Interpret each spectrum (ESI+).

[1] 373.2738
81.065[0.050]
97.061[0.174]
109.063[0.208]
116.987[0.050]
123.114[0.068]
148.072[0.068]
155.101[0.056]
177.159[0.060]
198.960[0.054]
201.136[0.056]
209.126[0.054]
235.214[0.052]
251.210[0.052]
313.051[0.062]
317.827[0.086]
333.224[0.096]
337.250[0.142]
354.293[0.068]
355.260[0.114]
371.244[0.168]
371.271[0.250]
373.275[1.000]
Best ion formula, uncertain: C24H37O3+. RT = 5.9 min

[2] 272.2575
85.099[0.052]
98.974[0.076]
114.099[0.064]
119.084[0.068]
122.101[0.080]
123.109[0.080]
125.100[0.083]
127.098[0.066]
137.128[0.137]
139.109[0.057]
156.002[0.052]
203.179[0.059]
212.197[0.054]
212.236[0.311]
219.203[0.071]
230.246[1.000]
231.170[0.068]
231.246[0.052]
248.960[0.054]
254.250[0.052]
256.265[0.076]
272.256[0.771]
Mass differences fit C2H2O to 230.246, C2H4O2 to 212.236. Formula candidates: C16H34NO2+ (25% of fragment height). RT = 6.0 min

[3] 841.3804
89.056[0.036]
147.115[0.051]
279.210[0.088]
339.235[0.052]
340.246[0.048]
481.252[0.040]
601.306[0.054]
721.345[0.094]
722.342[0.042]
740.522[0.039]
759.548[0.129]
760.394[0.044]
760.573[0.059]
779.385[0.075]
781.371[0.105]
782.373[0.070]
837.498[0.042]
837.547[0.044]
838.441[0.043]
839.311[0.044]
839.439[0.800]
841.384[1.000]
Best ion formula, uncertain: C39H62NaO18+. Another ion of the same compound would help confirm this. RT = 6.0 min

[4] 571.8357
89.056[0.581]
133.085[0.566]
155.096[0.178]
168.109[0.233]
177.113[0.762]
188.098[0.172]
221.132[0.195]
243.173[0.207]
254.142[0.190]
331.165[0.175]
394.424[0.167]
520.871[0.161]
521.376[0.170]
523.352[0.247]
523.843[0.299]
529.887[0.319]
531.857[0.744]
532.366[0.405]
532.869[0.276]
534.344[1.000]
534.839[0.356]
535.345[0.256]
No annotation. RT = 6.0 min

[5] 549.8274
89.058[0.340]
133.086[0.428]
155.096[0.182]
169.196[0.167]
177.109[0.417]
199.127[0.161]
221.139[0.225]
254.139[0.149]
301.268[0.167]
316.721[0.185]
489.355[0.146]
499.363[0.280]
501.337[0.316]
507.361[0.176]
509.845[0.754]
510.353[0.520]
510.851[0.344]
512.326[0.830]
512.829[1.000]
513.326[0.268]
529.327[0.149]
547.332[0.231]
By mass alone: 169.196 C12H25+, 133.086 C6H13O3+. Often a marker: 133.086 (polyethylene glycol unit); isomers are possible. RT = 6.0 min

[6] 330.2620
76.038[0.625]
84.042[0.054]
85.098[0.097]
93.065[0.051]
123.120[0.073]
133.037[0.081]
155.108[0.058]
163.152[0.097]
183.175[0.052]
189.011[0.069]
219.200[0.071]
220.212[0.064]
237.220[0.176] C16H29O+ (loss of C2H7NO3)
238.220[0.058]
267.253[0.052]
308.911[0.056]
312.251[1.000] C18H34NO3+ (loss of H2O)
313.038[0.073]
313.257[0.139]
326.055[0.178]
328.297[0.082]
330.260[0.219] C18H36NO4+ (precursor)
[M+H]+ of C18H35NO4; a weak lead is 3-hydroxyhexadecanoyl glycine, CCCCCCCCCCCCCC(O)CC(=O)NCC(=O)O or something close to it. A better scan would help confirm this. (p = 0.52). RT = 6.0 min.
Chance of each structure for C18H35NO4 [M+H]+: 3-hydroxyhexadecanoyl glycine, CCCCCCCCCCCCCC(O)CC(=O)NCC(=O)O: 0.18 | none of these: 0.82

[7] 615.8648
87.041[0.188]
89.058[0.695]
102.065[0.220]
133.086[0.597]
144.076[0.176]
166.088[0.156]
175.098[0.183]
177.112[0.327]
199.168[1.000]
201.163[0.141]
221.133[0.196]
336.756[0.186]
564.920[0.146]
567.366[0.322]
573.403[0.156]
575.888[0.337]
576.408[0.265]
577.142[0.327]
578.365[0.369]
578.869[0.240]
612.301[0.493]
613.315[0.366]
By mass alone: 144.076 C5H10N3O2+, 102.065 C3H8N3O+. RT = 6.0 min

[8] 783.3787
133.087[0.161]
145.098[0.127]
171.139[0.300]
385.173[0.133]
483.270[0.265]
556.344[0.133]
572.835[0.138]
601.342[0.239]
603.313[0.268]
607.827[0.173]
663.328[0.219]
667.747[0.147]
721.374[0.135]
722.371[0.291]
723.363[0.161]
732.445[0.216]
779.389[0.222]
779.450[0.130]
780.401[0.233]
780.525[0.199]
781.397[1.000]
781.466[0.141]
Mass differences fit C6H12O6 to 603.313. RT = 6.0 min

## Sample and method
Source: Homo sapiens
Instrument: maXis impact HD
Study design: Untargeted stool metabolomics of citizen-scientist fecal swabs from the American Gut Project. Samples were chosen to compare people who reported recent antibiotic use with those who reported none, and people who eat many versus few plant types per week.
Extract: 90% ethanol-water
Material: stool (fecal swab)
Method: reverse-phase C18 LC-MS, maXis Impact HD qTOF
Data set: American Gut Phase 1 - Metabolomics
